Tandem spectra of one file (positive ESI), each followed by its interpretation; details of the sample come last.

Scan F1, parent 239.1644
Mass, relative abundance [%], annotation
221.1540, 100, C14H21O2+
193.1589, 62, C13H21O+
175.1483, 36, C13H19+
119.0857, 22, C9H11+
151.0756, 16, C9H11O2+
95.0856, 15, C7H11+
105.0700, 14, C8H9+
133.1013, 13, 
203.1433, 13, C14H19O+
239.1648, 11, C14H23O3+ precursor
81.0701, 10, C6H9+
161.1327, 9, C12H17+
147.1170, 9, C11H15+
107.0856, 9, C8H11+
123.0806, 9, C8H11O+
109.1013, 9, C8H13+
121.1013, 8, C9H13+
165.0912, 8, C10H13O2+
93.0700, 7, C7H9+
137.0963, 7, C9H13O+
89.0598, 6, 
135.1170, 5, C10H15+
109.0649, 5, C7H9O+
147.0806, 5, 
91.0543, 5, C7H7+
185.1327, 5, C14H17+
179.1069, 5, C11H15O2+
161.0964, 4, C11H13O+
Call: [M+H]+ of C14H22O3; best candidate, uncertain: 3,4-Dimethyl-5-pentyl-2-furanpropanoic acid, CCCCCc1oc(CCC(=O)O)c(C)c1C. tR 8.4 min.
Chance of each structure for C14H22O3 [M+H]+: 3,4-Dimethyl-5-pentyl-2-furanpropanoic acid, CCCCCc1oc(CCC(=O)O)c(C)c1C, p=56%; something else, p=44%

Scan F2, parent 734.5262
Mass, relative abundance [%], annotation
89.0599, 100, C4H9O2+
177.1124, 35, C8H17O4+
133.0861, 28, 
117.0912, 12, C6H13O2+
734.5275, 11, C35H76NO14+ precursor
235.1544, 7, C11H23O5+
87.0442, 7, C4H7O2+
131.0706, 4, 
117.0549, 4, 
175.1341, 3, 
195.1227, 3, 
115.0755, 3, 
107.0704, 2, 
101.0600, 2, 
233.1757, 2, 
Call: C35H76NO14+; most likely C35H72O14 as [M+NH4]+. No structure assigned. tR 8.5 min.
Chance of each structure for C35H72O14 [M+NH4]+: CC(CO)OCC(C)OCC(C)OCC(C)OCC(C)OCC(C)OCC(C)OCC(C)OCC(C)OCCOCCOCCOCCO (in silico), p=14%; CCCCCCCCCOCCOCCOCCOCCOCCOCCOCCOCCOCCOCCOCCOCCOCCO, p=5%; something else, p=81%

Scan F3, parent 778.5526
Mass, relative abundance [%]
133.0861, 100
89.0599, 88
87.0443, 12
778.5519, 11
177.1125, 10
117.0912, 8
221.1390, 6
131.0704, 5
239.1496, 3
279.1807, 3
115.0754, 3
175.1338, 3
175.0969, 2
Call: By mass alone: 117.0912 C6H13O2+, 89.0599 C4H9O2+, 87.0443 C4H7O2+. tR 8.6 min.

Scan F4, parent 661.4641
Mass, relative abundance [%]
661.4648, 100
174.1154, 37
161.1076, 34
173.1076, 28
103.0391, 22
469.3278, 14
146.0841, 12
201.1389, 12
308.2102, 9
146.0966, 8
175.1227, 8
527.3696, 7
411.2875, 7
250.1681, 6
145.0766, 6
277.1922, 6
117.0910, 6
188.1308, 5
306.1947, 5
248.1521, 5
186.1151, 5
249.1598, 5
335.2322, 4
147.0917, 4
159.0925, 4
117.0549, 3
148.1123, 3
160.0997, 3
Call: Formula candidates: C34H65N2O10+ 0.12. By mass alone: 173.1076 C11H13N2+, 161.1076 C10H13N2+, 148.1123 C10H14N+, 147.0917 C9H11N2+, 146.0966 C10H12N+, 145.0766 C9H9N2+, 117.0910 C6H13O2+, 117.0549 C5H9O3+, 103.0391 C4H7O3+. tR 8.6 min.

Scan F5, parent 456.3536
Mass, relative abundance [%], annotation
98.9844, 100, 
159.1383, 75, C9H19O2+
89.0599, 68, C4H9O2+
103.0756, 62, C5H11O2+
173.0213, 40, 
145.1226, 25, C8H17O2+
101.0963, 25, C6H13O+
147.1019, 19, C7H15O3+
115.1120, 18, C7H15O+
131.1068, 18, C7H15O2+
203.1644, 15, C11H23O3+
87.0807, 14, C5H11O+
101.0600, 10, C5H9O2+
95.0857, 9, C7H11+
83.0858, 9, C6H11+
81.0702, 8, C6H9+
133.0863, 8, 
189.1492, 7, C10H21O3+
439.3277, 7, C22H47O8+
396.2182, 7, 
87.0443, 7, C4H7O2+
174.0249, 6, 
107.0856, 6, C8H11+
109.1013, 5, C8H13+
121.1017, 5, C9H13+
147.1169, 5, C11H15+
85.0652, 5, C5H9O+
93.0700, 5, C7H9+
Call: C22H50NO8+; most likely C22H46O8 as [M+NH4]+. No structure assigned. Likely class: Organooxygen compounds. A better scan would help confirm this. tR 8.8 min.

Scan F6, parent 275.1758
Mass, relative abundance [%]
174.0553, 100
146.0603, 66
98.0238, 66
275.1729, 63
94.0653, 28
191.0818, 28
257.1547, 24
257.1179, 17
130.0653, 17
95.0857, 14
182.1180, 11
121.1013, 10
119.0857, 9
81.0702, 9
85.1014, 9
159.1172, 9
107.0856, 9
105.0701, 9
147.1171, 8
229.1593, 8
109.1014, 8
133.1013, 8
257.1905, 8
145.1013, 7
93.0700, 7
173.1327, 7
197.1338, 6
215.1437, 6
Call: Formula candidates: C16H23N2O2+ 0.58. Top candidate: [M+H]+ of C16H22N2O2. Assuming C16H23N2O2+: fragments: 215.1437 C15H19O+, 191.0818 C10H11N2O2+, 182.1180 C10H16NO2+, 174.0553 C10H8NO2+, 173.1327 C13H17+, 159.1172 C12H15+, 147.1171 C11H15+, 146.0603 C9H8NO+, 145.1013 C11H13+, 130.0653 C9H8N+, 121.1013 C9H13+, 119.0857 C9H11+, 109.1014 C8H13+, 107.0856 C8H11+, 105.0701 C8H9+, 98.0238 C4H4NO2+, 95.0857 C7H11+, 94.0653 C6H8N+, 93.0700 C7H9+, 85.1014 C6H13+, 81.0702 C6H9+. tR 8.8 min.

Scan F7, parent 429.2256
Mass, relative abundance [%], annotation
225.0891, 100, C8H18O5P+
125.0000, 66, C2H6O4P+
101.0963, 43, C6H13O+
83.0858, 35, C6H11+
87.0443, 27, C4H7O2+
169.0264, 14, C4H10O5P+
151.0158, 12, C4H8O4P+
95.0857, 11, C7H11+
199.0733, 10, C6H16O5P+
325.1787, 10, C14H30O6P+
109.1014, 9, C8H13+
81.0702, 9, C6H9+
107.0856, 8, C8H11+
121.1014, 7, C9H13+
93.0701, 6, C7H9+
133.1016, 6, 
119.0857, 6, C9H11+
145.1014, 6, C11H13+
98.9845, 6, H4O4P+
147.1172, 5, C11H15+
135.1169, 5, C10H15+
299.1634, 5, 
159.1172, 5, C12H15+
113.0598, 5, C6H9O2+
105.0700, 5, C8H9+
131.0857, 4, C10H11+
161.1327, 4, C12H17+
109.0648, 4, 
Call: [M+H]+ of C18H37O9P; a weak lead is 4-[2-[bis(2-butoxyethoxy)phosphoryloxy]ethoxy]butanoic acid, CCCCOCCOP(=O)(OCCOCCCC)OCCOCCCC(=O)O or something close to it. tR 8.9 min.
Chance of each structure for C18H37O9P [M+H]+: 4-[2-[bis(2-butoxyethoxy)phosphoryloxy]ethoxy]butanoic acid, CCCCOCCOP(=O)(OCCOCCCC)OCCOCCCC(=O)O, p=32%; something else, p=68%

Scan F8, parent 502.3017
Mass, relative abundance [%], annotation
467.2647, 100, C25H39O8+
103.0392, 24, C4H7O3+
97.1014, 23, C7H13+
442.2960, 19, 
271.2061, 19, C19H27O+
449.2533, 17, C25H37O7+
139.1119, 15, C9H15O+
87.0443, 12, C4H7O2+
421.2596, 11, C24H37O6+
157.1226, 11, C9H17O2+
161.1328, 8, C12H17+
121.0650, 8, C8H9O+
335.2228, 8, C20H31O4+
111.1170, 7, C8H15+
121.1014, 7, C9H13+
135.0807, 7, C9H11O+
89.0600, 6, C4H9O2+
259.1700, 6, C17H23O2+
165.0549, 6, C9H9O3+
95.0858, 5, C7H11+
83.0858, 5, C6H11+
97.0649, 5, C6H9O+
93.0701, 4, C7H9+
149.0964, 4, 
223.0965, 4, 
147.0444, 4, 
197.1170, 4, 
303.1947, 3, 
Call: C25H44NO9+; most likely C25H40O9 as [M+NH4]+. No structure assigned. tR 8.9 min.

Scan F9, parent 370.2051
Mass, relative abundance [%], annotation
335.1861, 100, 
157.1226, 37, C9H17O2+
370.2042, 36, C19H32NO4S+ precursor
139.1119, 33, C9H15O+
132.0115, 18, C4H6NO2S+
310.1842, 17, C17H28NO2S+
317.1751, 16, 
97.1013, 15, C7H13+
121.1013, 13, C9H13+
97.0649, 13, C6H9O+
121.0286, 12, C7H5O2+
223.0605, 12, 
324.1999, 11, C18H30NO2S+
111.1170, 11, C8H15+
103.0391, 10, C4H7O3+
95.0857, 10, C7H11+
289.1803, 10, C18H25O3+
81.0702, 8, C6H9+
147.0806, 8, C10H11O+
151.0757, 7, C9H11O2+
93.0700, 7, C7H9+
107.0492, 6, C7H7O+
109.1014, 6, C8H13+
133.1013, 6, 
116.0708, 5, C5H10NO2+
264.1786, 5, C16H26NS+
317.2119, 5, 
107.0858, 5, C8H11+
Call: The ion is C19H32NO4S+. A better scan would help confirm this. tR 9.0 min.

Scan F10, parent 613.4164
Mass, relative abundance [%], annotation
131.0705, 100, C6H11O3+
103.0755, 15, C5H11O2+
117.0912, 12, C6H13O2+
175.1330, 3, 
115.0755, 3, 
189.1126, 3, 
Call: Best ion formula, uncertain: C30H61O12+. tR 9.1 min.

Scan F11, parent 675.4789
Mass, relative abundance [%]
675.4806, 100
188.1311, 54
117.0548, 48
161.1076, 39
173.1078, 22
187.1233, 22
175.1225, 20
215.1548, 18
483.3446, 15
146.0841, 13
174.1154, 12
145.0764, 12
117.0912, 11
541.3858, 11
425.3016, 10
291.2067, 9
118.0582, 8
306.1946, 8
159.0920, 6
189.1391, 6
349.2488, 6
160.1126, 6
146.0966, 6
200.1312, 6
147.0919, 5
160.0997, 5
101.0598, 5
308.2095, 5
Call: By mass alone: 173.1078 C11H13N2+, 161.1076 C10H13N2+, 160.1126 C11H14N+, 159.0920 C10H11N2+, 147.0919 C9H11N2+, 146.0966 C10H12N+, 145.0764 C9H9N2+, 117.0912 C6H13O2+, 117.0548 C5H9O3+, 101.0598 C5H9O2+. tR 9.2 min.

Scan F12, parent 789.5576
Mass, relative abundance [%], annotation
115.0755, 100, C6H11O2+
133.0861, 85, 
117.0912, 67, C6H13O2+
173.1175, 66, C9H17O3+
75.0444, 65, C3H7O2+
113.0599, 39, C6H9O2+
191.1280, 32, C9H19O4+
99.0806, 32, C6H11O+
97.0650, 24, C6H9O+
103.0392, 23, C4H7O3+
175.1331, 18, C9H19O3+
249.1700, 11, C12H25O5+
91.0390, 8, C3H7O3+
231.1594, 8, C12H23O4+
87.0443, 7, C4H7O2+
101.0963, 6, C6H13O+
307.2122, 6, C15H31O6+
131.0704, 6, C6H11O3+
447.3477, 5, 
81.0702, 4, 
233.1754, 3, 
79.0545, 3, 
157.1228, 3, 
87.0806, 3, 
95.0494, 2, 
85.0651, 2, 
189.1126, 2, 
Call: Best ion formula, uncertain: C39H81O15+. tR 9.2 min.

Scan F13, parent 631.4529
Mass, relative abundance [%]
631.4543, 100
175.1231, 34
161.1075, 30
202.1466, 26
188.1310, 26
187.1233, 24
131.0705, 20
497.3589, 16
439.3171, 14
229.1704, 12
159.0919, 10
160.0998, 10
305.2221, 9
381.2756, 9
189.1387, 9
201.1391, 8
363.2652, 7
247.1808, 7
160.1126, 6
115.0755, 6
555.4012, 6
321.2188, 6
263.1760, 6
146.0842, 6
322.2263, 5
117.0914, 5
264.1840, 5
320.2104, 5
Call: By mass alone: 161.1075 C10H13N2+, 160.1126 C11H14N+, 159.0919 C10H11N2+, 131.0705 C6H11O3+, 117.0914 C6H13O2+, 115.0755 C6H11O2+. tR 9.3 min.

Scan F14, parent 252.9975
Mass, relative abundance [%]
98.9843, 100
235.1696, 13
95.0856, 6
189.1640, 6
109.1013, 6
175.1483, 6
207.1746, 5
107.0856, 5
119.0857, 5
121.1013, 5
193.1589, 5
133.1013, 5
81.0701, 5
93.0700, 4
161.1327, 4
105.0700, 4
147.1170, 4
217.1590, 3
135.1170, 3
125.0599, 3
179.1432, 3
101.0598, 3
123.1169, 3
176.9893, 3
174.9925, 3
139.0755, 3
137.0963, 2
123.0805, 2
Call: No annotation. tR 9.3 min.

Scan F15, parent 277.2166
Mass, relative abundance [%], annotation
277.2167, 100, C18H29O2+ precursor
259.1335, 99, 
133.1013, 87, 
121.1013, 75, C9H13+
95.0856, 67, C7H11+
259.1696, 66, 
107.0856, 66, C8H11+
93.0700, 65, C7H9+
109.1013, 63, C8H13+
119.0857, 60, C9H11+
81.0701, 59, C6H9+
135.1169, 48, C10H15+
105.0700, 47, C8H9+
175.1483, 45, C13H19+
231.1747, 45, C16H23O+
147.1170, 44, C11H15+
137.0963, 41, C9H13O+
259.2060, 38, C18H27O+
145.1013, 37, C11H13+
161.1328, 37, C12H17+
159.1172, 36, C12H15+
123.1169, 32, C9H15+
149.1327, 31, C11H17+
151.0756, 30, C9H11O2+
157.1014, 29, 
161.0964, 28, C11H13O+
173.1328, 28, C13H17+
231.1385, 27, 
Call: The ion is C18H29O2+. tR 9.4 min.

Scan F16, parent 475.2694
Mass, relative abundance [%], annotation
406.1658, 100, 
171.1169, 85, C13H15+
81.0338, 64, C5H5O+
107.0857, 61, C8H11+
257.1543, 60, C17H21O2+
317.1751, 59, C19H25O4+
187.1485, 54, C14H19+
95.0857, 53, C7H11+
157.1015, 52, C12H13+
197.1329, 51, C15H17+
199.1485, 48, C15H19+
119.0856, 48, C9H11+
93.0700, 46, C7H9+
213.1639, 45, C16H21+
287.2011, 45, C19H27O2+
81.0701, 45, C6H9+
121.1013, 43, C9H13+
225.1279, 42, C16H17O+
239.1434, 42, C17H19O+
109.1014, 41, C8H13+
133.1013, 40, 
145.1015, 39, C11H13+
405.1629, 39, 
183.1168, 37, C14H15+
159.1170, 36, C12H15+
357.2077, 36, 
243.1382, 36, C16H19O2+
105.0700, 34, C8H9+
Call: The ion is C27H39O7+. tR 9.5 min.

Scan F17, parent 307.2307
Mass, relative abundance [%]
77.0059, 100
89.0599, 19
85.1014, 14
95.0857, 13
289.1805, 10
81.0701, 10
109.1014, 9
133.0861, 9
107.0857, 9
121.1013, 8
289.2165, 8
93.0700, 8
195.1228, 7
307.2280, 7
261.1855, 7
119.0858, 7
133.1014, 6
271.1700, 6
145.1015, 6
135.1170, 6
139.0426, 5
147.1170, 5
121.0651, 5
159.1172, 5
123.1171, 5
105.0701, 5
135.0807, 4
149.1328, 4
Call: Formula candidates: C16H35O3S+ 0.89. Top candidate: [M+H]+ of C16H34O3S. Assuming C16H35O3S+: fragment formulas: 149.1328 C11H17+, 147.1170 C11H15+, 139.0426 C4H11O3S+, 135.1170 C10H15+, 123.1171 C9H15+, 121.1013 C9H13+, 119.0858 C9H11+, 109.1014 C8H13+, 107.0857 C8H11+, 105.0701 C8H9+, 95.0857 C7H11+, 93.0700 C7H9+, 85.1014 C6H13+, 81.0701 C6H9+, 77.0059 C2H5OS+. tR 9.5 min.

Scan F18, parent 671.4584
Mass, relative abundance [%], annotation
131.0705, 100, C6H11O3+
103.0756, 17, C5H11O2+
117.0912, 13, C6H13O2+
175.1334, 4, 
115.0756, 3, 
189.1124, 2, 
Call: Best ion formula, uncertain: C33H67O13+. This ion alone may not settle the call. tR 9.5 min.

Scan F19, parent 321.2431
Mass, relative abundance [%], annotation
303.2321, 100, C20H31O2+
77.0059, 32, 
275.2371, 23, C19H31O+
107.0857, 22, C8H11+
95.0857, 21, C7H11+
109.1014, 17, C8H13+
81.0702, 15, C6H9+
133.1014, 15, 
121.1014, 15, C9H13+
119.0858, 14, C9H11+
135.1170, 14, C10H15+
147.1171, 13, C11H15+
191.1435, 13, C13H19O+
93.0701, 13, C7H9+
303.1969, 11, 
135.0807, 10, C9H11O+
145.1015, 10, C11H13+
105.0701, 9, C8H9+
163.1119, 9, C11H15O+
159.1172, 9, C12H15+
161.1329, 9, C12H17+
175.1484, 9, C13H19+
275.2012, 9, C18H27O2+
285.1852, 9, 
285.2215, 9, C20H29O+
121.0650, 9, C8H9O+
173.1328, 9, C13H17+
149.0965, 9, C10H13O+
Call: [M+H]+ of C20H32O3; a weak lead is 12,15-Epoxy-13,14-dimethyloctadeca-12,14,16-trienoic acid, CC=Cc1oc(CCCCCCCCCCC(=O)O)c(C)c1C or something close to it. tR 9.6 min.
Chance of each structure for C20H32O3 [M+H]+: 12,15-Epoxy-13,14-dimethyloctadeca-12,14,16-trienoic acid, CC=Cc1oc(CCCCCCCCCCC(=O)O)c(C)c1C, p=55%; 6-Oxocativic acid, CC1=CC(=O)C2C(C)(C)CCCC2(C)C1CCC(C)CC(=O)O, p=6%; something else, p=39%

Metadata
Source given for the study: environmental samples
MS platform: Q Exactive
Preparation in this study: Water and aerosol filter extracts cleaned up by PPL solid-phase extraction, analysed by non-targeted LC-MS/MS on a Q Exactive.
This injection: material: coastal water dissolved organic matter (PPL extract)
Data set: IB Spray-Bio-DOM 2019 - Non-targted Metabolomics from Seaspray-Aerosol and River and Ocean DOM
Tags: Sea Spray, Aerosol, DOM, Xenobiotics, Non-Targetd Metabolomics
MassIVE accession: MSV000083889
